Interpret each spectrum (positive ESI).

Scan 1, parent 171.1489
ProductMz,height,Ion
55.055,472,C4H7+ (loss of C5H12N2O)
72.044,999,C3H6NO+ (loss of C6H13N)
83.085,178,C6H11+ (loss of C3H8N2O)
89.071,393,C3H9N2O+ (loss of C6H10)
171.149,591,C9H19N2O+ (precursor)
Ion C9H19N2O+, likely [M+H]+ of C9H18N2O; structure open. RT = 159 s.
Ranked candidates for C9H18N2O [M+H]+: 3-Cyclohexyl-1,1-dimethylurea, CN(C)C(=O)NC1CCCCC1, p=14%; not listed, p=86%

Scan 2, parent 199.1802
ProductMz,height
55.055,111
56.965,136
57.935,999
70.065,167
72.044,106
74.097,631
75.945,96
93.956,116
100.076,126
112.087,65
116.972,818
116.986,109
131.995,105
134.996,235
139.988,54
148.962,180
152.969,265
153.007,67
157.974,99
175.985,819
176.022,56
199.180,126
Best ion formula, uncertain: C11H23N2O+. The call may need more than this one scan. Much of the strong signal is not assigned to this ion. RT = 160 s

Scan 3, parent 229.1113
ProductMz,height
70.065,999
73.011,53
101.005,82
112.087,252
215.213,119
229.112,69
Ranked ion formulas (unconfirmed): C9H17N4OS+ 0.65. If right, neutral C9H16N4OS, [M+H]+. Assuming C9H17N4OS+: fragment formulas: 112.087 C5H10N3+, 101.005 C4H5OS+, 73.011 C3H5S+, 70.065 C4H8N+. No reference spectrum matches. RT = 163 s

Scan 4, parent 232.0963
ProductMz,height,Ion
70.065,407,C4H8N+ (loss of C9H6O3)
71.049,105,C4H7O+ (loss of C9H7NO2)
72.007,58,
91.054,70,C7H7+ (loss of C6H7NO3)
121.064,60,C8H9O+ (loss of C5H5NO2)
190.087,98,C11H12NO2+ (loss of C2H2O)
214.085,97,C13H12NO2+ (loss of H2O)
214.107,140,
217.019,136,
232.096,999,C13H14NO3+ (precursor)
Best ion formula, uncertain: C13H14NO3+. RT = 163 s

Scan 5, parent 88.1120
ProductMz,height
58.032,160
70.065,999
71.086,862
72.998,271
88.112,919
Ion formula C5H14N+; adduct and structure open. RT = 165 s

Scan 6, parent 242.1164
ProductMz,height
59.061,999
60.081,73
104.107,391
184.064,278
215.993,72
Small ions: 104.107 C5H14NO+, 60.081 C3H10N+, 59.061 C2H7N2+. Formula: undetermined. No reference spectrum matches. RT = 174 s

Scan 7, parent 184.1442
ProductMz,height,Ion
58.065,80,C3H8N+ (loss of C6H10N2O)
60.081,404,C3H10N+ (loss of C6H8N2O)
86.096,47,C5H12N+ (loss of C4H6N2O)
104.107,999,C5H14NO+ (loss of C4H4N2)
[M]+ of C9H18N3O; best candidate, uncertain: 2-(1H-imidazol-5-ylmethoxy)ethyl-trimethylazanium, C[N+](C)(C)CCOCc1cnc[nH]1. RT = 176 s.
Ranked candidates for C9H18N3O [M]+: 2-(1H-imidazol-5-ylmethoxy)ethyl-trimethylazanium, C[N+](C)(C)CCOCc1cnc[nH]1, p=53%; not listed, p=47%

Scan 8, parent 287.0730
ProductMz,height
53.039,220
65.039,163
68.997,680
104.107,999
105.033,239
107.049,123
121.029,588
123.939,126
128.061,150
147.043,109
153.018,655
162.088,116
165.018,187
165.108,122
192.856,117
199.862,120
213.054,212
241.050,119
Small ions: 107.049 C7H7O+, 105.033 C7H5O+, 65.039 C5H5+, 53.039 C4H5+. Formula: undetermined. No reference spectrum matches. RT = 177 s

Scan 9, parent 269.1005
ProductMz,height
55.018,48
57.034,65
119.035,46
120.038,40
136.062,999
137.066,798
Small ions: 136.062 C5H6N5+, 57.034 C3H5O+. Formula: undetermined. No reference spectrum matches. RT = 181 s

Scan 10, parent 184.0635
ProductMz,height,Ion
58.065,88,C3H8N+ dimethyliminium
59.061,47,
59.073,64,
60.081,473,C3H10N+ protonated trimethylamine
70.065,41,C4H8N+ (loss of CH6O4S)
72.081,50,C4H10N+ (loss of CH4O4S)
81.045,46,
84.081,369,C5H10N+ (loss of H4O4S)
86.096,48,C5H12N+ (loss of H2O4S)
96.081,189,
104.107,999,C5H14NO+ choline
125.107,382,
184.064,560,C5H14NO4S+ (precursor)
[M+H]+ of C5H13NO4S, probably choline sulfate, C[N+](C)(C)CCOS(=O)(=O)[O-]. RT = 182 s.
Ranked candidates for C5H13NO4S [M+H]+: choline sulfate, C[N+](C)(C)CCOS(=O)(=O)[O-], p=77%; not listed, p=23%

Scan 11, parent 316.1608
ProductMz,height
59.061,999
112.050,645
Ranked ion formulas (unconfirmed): C12H22N5O5+ 0.56. If right, neutral C12H21N5O5, [M+H]+. Assuming C12H22N5O5+: fragment formulas: 112.050 C4H6N3O+, 59.061 C2H7N2+. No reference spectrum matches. RT = 188 s

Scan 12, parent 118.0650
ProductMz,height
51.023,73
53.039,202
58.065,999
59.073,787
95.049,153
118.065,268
Ion formula C8H8N+; adduct and structure open. RT = 192 s

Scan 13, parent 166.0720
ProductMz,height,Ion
55.029,57,C2H3N2+ (loss of C4H5N3O)
67.029,52,C3H3N2+ (loss of C3H5N3O)
69.045,63,C3H5N2+ (loss of C3H3N3O)
107.023,47,C5H3N2O+ (loss of CH5N3)
121.064,131,
124.050,187,C5H6N3O+ (loss of CH2N2)
142.061,77,
149.045,61,C6H5N4O+ (loss of NH3)
166.072,999,C6H8N5O+ (precursor)
[M+H]+ of C6H7N5O; best candidate, uncertain: 7-MeG, Cn1cnc2nc(N)nc(O)c21. RT = 192 s.
Ranked candidates for C6H7N5O [M+H]+: 7-MeG, Cn1cnc2nc(N)nc(O)c21, p=65%; 9-Methylguanine, Cn1cnc2c(O)nc(N)nc21, p=6%; not listed, p=29%

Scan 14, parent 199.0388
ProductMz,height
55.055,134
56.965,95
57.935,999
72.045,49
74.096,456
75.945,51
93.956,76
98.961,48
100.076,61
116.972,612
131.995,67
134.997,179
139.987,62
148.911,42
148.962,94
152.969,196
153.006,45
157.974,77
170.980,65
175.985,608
Reads as inorganic or metal-containing ion. RT = 199 s

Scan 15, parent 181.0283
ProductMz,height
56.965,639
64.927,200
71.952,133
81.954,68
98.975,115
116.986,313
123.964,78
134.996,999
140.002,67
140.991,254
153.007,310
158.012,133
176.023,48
Probably not a sample metabolite as such: calcium adduct ion, CaC6H9N2O2+. RT = 201 s

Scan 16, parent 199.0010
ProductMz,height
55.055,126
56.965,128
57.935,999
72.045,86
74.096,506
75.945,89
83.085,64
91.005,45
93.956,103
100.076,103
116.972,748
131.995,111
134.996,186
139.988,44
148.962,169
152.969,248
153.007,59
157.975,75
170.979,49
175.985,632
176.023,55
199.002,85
Reads as inorganic or metal-containing ion. RT = 204 s

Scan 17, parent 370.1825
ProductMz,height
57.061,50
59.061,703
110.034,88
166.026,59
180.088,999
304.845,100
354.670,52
Small ions: 110.034 C4H4N3O+, 59.061 C2H7N2+. Formula: undetermined. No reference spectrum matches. RT = 209 s

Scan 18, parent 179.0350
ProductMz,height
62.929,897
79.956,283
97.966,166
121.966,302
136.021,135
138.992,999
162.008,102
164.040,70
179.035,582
Reads as inorganic or metal-containing ion. RT = 214 s

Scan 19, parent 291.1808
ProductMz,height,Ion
57.045,102,C2H5N2+
65.039,91,C5H5+
72.081,156,C4H10N+
91.054,635,C7H7+
119.049,638,C8H7O+ (loss of C7H16N4O)
128.118,106,C6H14N3+ (loss of C9H9NO2)
129.102,118,C6H13N2O+ (loss of C9H10N2O)
147.044,999,C9H7O2+ (loss of C6H16N4)
214.194,289,
217.133,78,C13H17N2O+ (loss of C2H6N2O)
218.117,58,C13H16NO2+ (loss of C2H7N3)
235.142,83,
291.181,480,C15H23N4O2+ (precursor)
Best ion formula, uncertain: C15H23N4O2+. Likely class: Cinnamic acids and derivatives. RT = 215 s.
Ranked candidates for C15H22N4O2 [M+H]+: N=C(N)NCCCCCNC(=O)C=Cc1ccc(O)cc1 (in silico), p=11%; CN(CCCCNC(=O)C=Cc1ccc(O)cc1)C(=N)N (in silico), p=4%; not listed, p=85%

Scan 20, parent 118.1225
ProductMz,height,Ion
51.023,30,
53.039,142,C4H5+ (loss of C2H11NO)
55.055,24,C4H7+ (loss of C2H9NO)
58.065,394,C3H8N+ (loss of C3H8O)
59.073,187,
72.081,338,C4H10N+ (loss of C2H6O)
74.097,106,C4H12N+ (loss of C2H4O)
95.049,132,
100.112,331,C6H14N+ (loss of H2O)
105.044,39,
118.122,999,C6H16NO+ (precursor)
[M+H]+ of C6H15NO; best candidate, uncertain: N,N-Diethylethanolamine, CCN(CC)CCO. Likely class: Organonitrogen compounds. RT = 215 s.
Ranked candidates for C6H15NO [M+H]+: N,N-Diethylethanolamine, CCN(CC)CCO, p=58%; not listed, p=42%

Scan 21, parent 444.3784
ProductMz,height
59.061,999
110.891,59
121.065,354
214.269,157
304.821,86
Small ions: 121.065 C8H9O+, 59.061 C2H7N2+. Ranked ion formulas (unconfirmed): C24H50N3O4+ 0.41. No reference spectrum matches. RT = 217 s

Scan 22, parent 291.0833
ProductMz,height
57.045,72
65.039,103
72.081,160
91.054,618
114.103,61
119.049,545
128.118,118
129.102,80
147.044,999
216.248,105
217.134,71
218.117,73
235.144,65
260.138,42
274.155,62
Small ions: 129.102 C6H13N2O+, 128.118 C6H14N3+, 114.103 C5H12N3+, 91.054 C7H7+, 72.081 C4H10N+, 65.039 C5H5+, 57.045 C2H5N2+. Ranked ion formulas (unconfirmed): C11H11N6O4+ 0.18. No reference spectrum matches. RT = 217 s

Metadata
Mass spectrometer: Q Exactive
Sample metadata: method: positive mode, MS2; run type: pooled QC
Dataset: "BeerOmics" Cold Spring Harbor metabolomics course
